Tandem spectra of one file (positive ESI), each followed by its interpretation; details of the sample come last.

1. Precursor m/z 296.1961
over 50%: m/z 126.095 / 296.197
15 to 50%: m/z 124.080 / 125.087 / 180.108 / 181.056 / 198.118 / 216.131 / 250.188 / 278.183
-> Precursor loses H2O to 278.183. tR 190 s.

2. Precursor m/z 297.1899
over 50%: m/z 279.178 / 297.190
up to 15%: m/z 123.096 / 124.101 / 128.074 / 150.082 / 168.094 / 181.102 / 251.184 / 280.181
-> Precursor loses H2O to 279.178. Ranked ion formulas (unconfirmed): C13H29O7+ 0.58; C17H29O2S+ 0.21. If right, neutral C13H28O7, [M+H]+. Under C13H29O7+: main product ions: 279.178 C13H27O6+, 251.184 C12H27O5+. tR 167 s.

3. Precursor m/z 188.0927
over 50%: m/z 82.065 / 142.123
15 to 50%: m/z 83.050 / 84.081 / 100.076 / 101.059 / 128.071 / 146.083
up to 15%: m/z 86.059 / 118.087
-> Composition C8H14NO4+; not identified further. (p = 1.00). tR 26 s.
Annotated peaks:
146.083 C6H12NO3+
128.071 C6H10NO2+
118.087 C5H12NO2+
101.059 C5H9O2+
100.076 C5H10NO+
86.059 C4H8NO+
84.081 C5H10N+
83.050 C5H7O+
82.065 C5H8N+

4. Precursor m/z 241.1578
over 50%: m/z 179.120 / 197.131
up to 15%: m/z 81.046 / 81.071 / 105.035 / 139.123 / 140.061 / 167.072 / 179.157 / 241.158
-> Small ions: 81.071 C6H9+, 81.046 C4H5N2+. Ranked ion formulas (unconfirmed): C12H21N2O3+ 0.16. tR 90 s.

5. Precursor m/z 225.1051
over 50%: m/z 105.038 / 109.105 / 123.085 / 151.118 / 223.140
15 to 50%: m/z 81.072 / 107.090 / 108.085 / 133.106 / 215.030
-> Not annotated. tR 201 s.

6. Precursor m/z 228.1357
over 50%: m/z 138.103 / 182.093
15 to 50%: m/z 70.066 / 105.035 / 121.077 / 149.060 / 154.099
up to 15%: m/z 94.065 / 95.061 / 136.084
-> Best ion formula, uncertain: C10H18N3O3+. (p = 0.88). tR 48 s.
Annotated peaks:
182.093 C8H12N3O2+
154.099 C7H12N3O+
149.060 C9H9O2+
138.103 C7H12N3+
121.077 C7H9N2+
105.035 C7H5O+
95.061 C5H7N2+
94.065 C6H8N+
70.066 C4H8N+

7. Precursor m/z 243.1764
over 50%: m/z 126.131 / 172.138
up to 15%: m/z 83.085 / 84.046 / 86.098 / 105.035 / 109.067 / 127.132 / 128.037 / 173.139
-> Small ions: 83.085 C6H11+. tR 144 s.

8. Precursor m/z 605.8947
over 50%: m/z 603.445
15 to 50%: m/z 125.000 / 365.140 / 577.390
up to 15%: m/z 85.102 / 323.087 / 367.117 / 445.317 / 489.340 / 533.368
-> Small ions: 85.102 C6H13+. tR 507 s.

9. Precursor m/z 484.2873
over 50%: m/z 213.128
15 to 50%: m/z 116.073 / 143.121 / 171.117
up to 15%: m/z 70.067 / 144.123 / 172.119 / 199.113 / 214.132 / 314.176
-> Small ions: 116.073 C5H10NO2+, 70.067 C4H8N+. tR 134 s.

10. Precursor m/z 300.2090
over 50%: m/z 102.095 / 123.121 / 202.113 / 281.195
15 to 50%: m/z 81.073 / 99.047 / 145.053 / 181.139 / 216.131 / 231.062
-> No annotation. tR 181 s.

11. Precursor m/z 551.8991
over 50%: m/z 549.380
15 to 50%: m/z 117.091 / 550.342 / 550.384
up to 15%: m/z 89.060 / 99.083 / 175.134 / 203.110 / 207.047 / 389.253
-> Small ions: 89.060 C4H9O2+. tR 476 s.

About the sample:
Species: Homo sapiens
Mass spectrometer: maXis
Preparation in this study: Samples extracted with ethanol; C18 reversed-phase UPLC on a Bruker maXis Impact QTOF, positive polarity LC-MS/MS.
Material: feces
Clinical group: healthy late preterm infant
Method: C18 RP-UPLC maXis Impact positive mode
Tags: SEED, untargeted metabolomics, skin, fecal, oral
